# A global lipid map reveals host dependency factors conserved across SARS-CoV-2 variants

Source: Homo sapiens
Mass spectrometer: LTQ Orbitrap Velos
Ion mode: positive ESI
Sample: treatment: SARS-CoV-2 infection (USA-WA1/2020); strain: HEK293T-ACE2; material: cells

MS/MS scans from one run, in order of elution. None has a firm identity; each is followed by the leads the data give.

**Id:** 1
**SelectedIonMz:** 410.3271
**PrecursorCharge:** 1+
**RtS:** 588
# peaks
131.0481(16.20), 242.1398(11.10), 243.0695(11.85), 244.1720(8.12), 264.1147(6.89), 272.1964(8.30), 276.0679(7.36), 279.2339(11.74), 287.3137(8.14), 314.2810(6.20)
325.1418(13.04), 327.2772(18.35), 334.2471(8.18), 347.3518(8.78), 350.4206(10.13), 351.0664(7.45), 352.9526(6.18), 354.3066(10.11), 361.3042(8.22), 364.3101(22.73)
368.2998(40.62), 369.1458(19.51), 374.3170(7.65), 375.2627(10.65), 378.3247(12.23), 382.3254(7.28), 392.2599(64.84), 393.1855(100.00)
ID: Tentative composition C24H44NO4+. Much of the strong signal is not assigned to this ion.

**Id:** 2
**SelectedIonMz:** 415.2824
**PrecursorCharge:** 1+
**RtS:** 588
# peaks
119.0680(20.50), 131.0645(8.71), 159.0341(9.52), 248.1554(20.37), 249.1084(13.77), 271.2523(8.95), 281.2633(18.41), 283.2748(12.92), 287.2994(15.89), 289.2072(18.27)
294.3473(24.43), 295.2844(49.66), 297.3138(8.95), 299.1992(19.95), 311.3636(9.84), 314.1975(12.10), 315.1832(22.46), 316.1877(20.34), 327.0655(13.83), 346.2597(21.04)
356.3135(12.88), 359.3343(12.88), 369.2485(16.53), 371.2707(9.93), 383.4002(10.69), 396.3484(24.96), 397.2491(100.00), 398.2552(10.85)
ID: Tentative composition C24H40NaO4+. Another ion of the same compound would help confirm this. Much of the strong signal is not assigned to this ion.

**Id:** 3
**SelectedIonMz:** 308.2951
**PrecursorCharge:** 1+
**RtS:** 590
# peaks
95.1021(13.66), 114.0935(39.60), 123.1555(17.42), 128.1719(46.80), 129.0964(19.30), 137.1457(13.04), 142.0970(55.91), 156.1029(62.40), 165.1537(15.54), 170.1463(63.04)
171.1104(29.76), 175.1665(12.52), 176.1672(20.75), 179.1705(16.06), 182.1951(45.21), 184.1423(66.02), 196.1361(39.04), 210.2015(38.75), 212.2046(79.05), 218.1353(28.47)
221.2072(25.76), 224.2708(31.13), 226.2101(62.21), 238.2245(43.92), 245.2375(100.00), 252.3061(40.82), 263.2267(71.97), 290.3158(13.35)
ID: Tentative composition C20H38NO+. A better scan would help confirm this. Much of the strong signal is not assigned to this ion.

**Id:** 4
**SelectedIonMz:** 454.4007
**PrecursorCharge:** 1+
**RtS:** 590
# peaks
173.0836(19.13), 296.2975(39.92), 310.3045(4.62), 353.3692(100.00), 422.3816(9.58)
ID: Tentative composition C26H52N3O3+. A better scan would help confirm this. Much of the strong signal is not assigned to this ion.

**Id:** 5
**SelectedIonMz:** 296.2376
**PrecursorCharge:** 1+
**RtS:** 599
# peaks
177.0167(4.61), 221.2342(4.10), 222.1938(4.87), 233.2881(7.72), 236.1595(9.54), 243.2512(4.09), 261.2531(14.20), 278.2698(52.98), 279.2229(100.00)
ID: Tentative composition C21H30N+. Much of the strong signal is not assigned to this ion.

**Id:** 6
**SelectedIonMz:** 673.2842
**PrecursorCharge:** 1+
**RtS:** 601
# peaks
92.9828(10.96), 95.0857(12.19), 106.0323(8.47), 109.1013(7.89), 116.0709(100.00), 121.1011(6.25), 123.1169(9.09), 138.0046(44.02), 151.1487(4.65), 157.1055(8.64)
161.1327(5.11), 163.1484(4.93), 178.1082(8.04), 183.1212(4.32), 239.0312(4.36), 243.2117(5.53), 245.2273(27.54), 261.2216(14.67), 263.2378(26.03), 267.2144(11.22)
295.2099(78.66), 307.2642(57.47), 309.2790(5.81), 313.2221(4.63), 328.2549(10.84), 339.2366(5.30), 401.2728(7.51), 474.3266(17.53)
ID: Fragments with one fitting formula: 161.1327 C12H17+, 123.1169 C9H15+, 121.1011 C9H13+, 116.0709 C5H10NO2+, 109.1013 C8H13+, 95.0857 C7H11+.

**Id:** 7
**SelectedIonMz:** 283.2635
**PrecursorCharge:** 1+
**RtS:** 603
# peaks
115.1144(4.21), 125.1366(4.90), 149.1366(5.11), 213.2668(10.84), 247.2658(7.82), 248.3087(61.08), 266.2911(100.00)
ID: Tentative composition C18H35O2+. Much of the strong signal is not assigned to this ion.

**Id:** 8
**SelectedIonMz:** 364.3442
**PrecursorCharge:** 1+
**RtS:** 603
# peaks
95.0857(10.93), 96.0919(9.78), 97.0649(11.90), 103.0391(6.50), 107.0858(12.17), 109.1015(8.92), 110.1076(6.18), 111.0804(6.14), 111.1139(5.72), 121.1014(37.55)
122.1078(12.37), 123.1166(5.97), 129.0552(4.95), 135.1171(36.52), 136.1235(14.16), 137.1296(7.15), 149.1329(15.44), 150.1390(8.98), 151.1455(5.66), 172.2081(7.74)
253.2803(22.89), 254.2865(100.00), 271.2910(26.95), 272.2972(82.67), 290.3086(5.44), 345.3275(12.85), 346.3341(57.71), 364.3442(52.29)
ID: Losses from the precursor: H2O to 346.3341. Fragments with one fitting formula: 149.1329 C11H17+, 135.1171 C10H15+, 123.1166 C9H15+, 121.1014 C9H13+, 111.0804 C7H11O+, 109.1015 C8H13+, 107.0858 C8H11+, 103.0391 C4H7O3+, 97.0649 C6H9O+, 95.0857 C7H11+.

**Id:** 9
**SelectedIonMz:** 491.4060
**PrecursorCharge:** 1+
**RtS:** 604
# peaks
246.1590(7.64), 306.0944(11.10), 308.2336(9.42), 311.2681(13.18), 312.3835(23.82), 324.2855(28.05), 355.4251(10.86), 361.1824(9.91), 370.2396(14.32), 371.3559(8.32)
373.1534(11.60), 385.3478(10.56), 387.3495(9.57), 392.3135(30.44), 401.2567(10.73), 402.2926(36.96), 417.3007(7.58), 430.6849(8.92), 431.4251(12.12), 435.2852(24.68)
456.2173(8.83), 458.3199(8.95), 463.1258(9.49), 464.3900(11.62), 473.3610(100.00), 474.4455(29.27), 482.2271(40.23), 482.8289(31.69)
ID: Tentative composition C26H55N2O6+. Another ion of the same compound would help confirm this. Much of the strong signal is not assigned to this ion.

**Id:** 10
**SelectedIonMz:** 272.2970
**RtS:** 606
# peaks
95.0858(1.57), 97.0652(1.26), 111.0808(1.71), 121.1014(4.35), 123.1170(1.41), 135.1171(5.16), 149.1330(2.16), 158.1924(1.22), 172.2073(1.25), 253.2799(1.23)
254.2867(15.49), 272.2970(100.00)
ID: Losses from the precursor: H2O to 254.2867.

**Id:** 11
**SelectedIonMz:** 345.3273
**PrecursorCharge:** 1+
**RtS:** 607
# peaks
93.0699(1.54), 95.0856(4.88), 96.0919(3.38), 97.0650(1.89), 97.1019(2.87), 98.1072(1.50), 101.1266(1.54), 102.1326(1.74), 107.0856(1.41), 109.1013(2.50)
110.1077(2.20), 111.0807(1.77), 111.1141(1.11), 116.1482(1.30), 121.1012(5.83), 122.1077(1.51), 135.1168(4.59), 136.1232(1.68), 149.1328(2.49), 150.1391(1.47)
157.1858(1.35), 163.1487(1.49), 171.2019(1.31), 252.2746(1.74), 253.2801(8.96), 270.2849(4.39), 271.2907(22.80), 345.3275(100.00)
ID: Fragments with one fitting formula: 163.1487 C12H19+, 149.1328 C11H17+, 135.1168 C10H15+, 121.1012 C9H13+, 111.0807 C7H11O+, 109.1013 C8H13+, 107.0856 C8H11+, 97.1019 C7H13+, 97.0650 C6H9O+, 95.0856 C7H11+, 93.0699 C7H9+.

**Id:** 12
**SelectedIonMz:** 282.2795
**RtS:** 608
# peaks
95.0856(2.55) C7H11+, 97.1014(4.56) C7H13+, 100.0761(2.29) C5H10NO+, 109.1015(2.57) C8H13+, 111.0808(1.78) C7H11O+, 111.1173(3.32) C8H15+, 114.0916(4.70) C6H12NO+, 121.1014(2.00) C9H13+, 123.1173(1.82) C9H15+, 125.0967(1.60) C8H13O+
125.1331(1.80) C9H17+, 128.1073(3.47) C7H14NO+, 135.1172(3.66) C10H15+, 137.1331(1.52) C10H17+, 139.1124(1.66) C9H15O+, 142.1232(2.88) C8H16NO+, 149.1330(3.20) C11H17+, 153.1277(1.51) C10H17O+, 156.1387(2.14) C9H18NO+, 163.1488(2.45)
170.1548(1.92) C10H20NO+, 177.1642(1.76), 184.1699(1.53) C11H22NO+, 198.1860(1.36) C12H24NO+, 212.2021(1.86) C13H26NO+, 247.2429(16.21) C18H31+, 265.2535(18.71) C18H33O+, 282.2801(100.00) C18H36NO+ precursor
ID: Tentatively the lipid FA 18:1 amide (C18H35NO, [M+H]+). (p = 0.61)

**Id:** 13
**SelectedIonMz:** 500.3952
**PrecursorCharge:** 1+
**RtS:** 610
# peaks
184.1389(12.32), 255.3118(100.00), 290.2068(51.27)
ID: Tentative composition C28H54NO6+. A better scan would help confirm this. Much of the strong signal is not assigned to this ion.

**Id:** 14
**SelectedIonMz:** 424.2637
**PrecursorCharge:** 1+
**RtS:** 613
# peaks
105.0405(10.33), 131.0103(7.09), 225.0888(31.42), 301.1469(100.00) C21H19NO+•, 329.1859(8.24)
ID: The ion is C30H34NO+. A better scan would help confirm this. (p = 0.98)

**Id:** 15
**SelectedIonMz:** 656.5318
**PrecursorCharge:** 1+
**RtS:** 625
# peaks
97.1012(7.93) C7H13+, 111.1170(6.25) C8H15+, 117.0911(11.04) C6H13O2+, 131.0704(4.74) C6H11O3+, 133.0861(100.00), 177.1124(32.25)
ID: Tentatively CCCCCCCCCCCCCCCCOCCOCCOCCOCCOCCOCCOCCOCCOCCO or a related isomer (C34H70O10, [M+NH4]+). (p = 0.62).
Ranked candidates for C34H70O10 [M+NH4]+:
  CCCCCCCCCCCCCCCCOCCOCCOCCOCCOCCOCCOCCOCCOCCO 62%
  other 38%

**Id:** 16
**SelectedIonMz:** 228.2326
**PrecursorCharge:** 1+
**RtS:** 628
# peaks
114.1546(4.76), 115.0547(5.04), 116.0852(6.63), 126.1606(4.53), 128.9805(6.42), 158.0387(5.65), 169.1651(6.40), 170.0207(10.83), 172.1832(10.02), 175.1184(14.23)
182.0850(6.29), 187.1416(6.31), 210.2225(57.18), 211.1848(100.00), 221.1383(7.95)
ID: Tentative composition C14H30NO+. A better scan would help confirm this. Much of the strong signal is not assigned to this ion.

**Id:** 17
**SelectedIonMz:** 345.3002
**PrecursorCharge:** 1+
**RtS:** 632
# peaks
283.2636(100.00) C18H35O2+
ID: [M+H]+ of C20H40O4; probably 2-(2-hydroxyethoxy)ethyl hexadecanoate, CCCCCCCCCCCCCCCC(=O)OCCOCCO or a near isomer. (p = 0.75).
Ranked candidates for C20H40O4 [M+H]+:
  2-(2-hydroxyethoxy)ethyl hexadecanoate, CCCCCCCCCCCCCCCC(=O)OCCOCCO 75%
  other 25%

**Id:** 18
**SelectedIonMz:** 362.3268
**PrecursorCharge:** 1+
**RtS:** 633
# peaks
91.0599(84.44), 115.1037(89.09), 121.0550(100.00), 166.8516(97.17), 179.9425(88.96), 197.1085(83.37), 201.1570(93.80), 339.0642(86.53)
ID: Tentative composition C20H44NO4+. A better scan would help confirm this.

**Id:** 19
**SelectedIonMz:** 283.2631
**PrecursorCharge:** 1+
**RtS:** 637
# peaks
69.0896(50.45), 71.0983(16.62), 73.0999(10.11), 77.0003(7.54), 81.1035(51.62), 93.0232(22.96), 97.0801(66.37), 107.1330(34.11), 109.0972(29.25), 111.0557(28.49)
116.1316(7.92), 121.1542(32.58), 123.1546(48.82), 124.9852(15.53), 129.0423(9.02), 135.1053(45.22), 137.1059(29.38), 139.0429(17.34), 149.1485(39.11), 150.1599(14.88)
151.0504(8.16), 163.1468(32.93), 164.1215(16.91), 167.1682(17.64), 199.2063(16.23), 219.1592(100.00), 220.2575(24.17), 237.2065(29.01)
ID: Tentative composition C18H35O2+. A better scan would help confirm this. Much of the strong signal is not assigned to this ion.
